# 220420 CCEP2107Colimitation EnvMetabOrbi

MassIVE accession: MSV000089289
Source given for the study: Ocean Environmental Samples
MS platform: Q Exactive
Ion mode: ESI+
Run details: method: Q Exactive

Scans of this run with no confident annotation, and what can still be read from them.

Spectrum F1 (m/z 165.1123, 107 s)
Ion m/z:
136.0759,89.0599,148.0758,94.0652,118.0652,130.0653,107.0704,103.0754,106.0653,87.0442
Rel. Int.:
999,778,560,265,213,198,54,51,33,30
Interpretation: By mass alone: 118.0652 C8H8N+, 107.0704 C4H11O3+, 103.0754 C5H11O2+, 94.0652 C6H8N+, 89.0599 C4H9O2+.

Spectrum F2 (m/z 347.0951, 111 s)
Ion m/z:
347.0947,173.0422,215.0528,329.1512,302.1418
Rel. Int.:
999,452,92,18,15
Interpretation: Ion C12H20NaO10+, likely [M+Na]+ of C12H20O10; structure open. Likely class: Organooxygen compounds. Confidence 0.87.
Fragment ions: 347.0947 C12H20NaO10+ (precursor); 215.0528 C7H12NaO6+; 173.0422 C5H10NaO5+

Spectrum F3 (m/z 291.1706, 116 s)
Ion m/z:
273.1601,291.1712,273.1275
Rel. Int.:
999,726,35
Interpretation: Tentatively Procaterol, CCC(NC(C)C)C(O)c1ccc(O)c2nc(O)ccc12 or a related isomer (C16H22N2O3, [M+H]+). Confidence 0.63.
Structure candidates for C16H22N2O3 [M+H]+, most likely first: 39% Procaterol, CCC(NC(C)C)C(O)c1ccc(O)c2nc(O)ccc12; 3% CC1CC23NC4CCN2C(=O)CCC32C(CC(=O)C42)C1O (in silico); 58% other
Fragment ions: 291.1712 C16H23N2O3+ (precursor); 273.1601 C16H21N2O2+ (H2O lost)
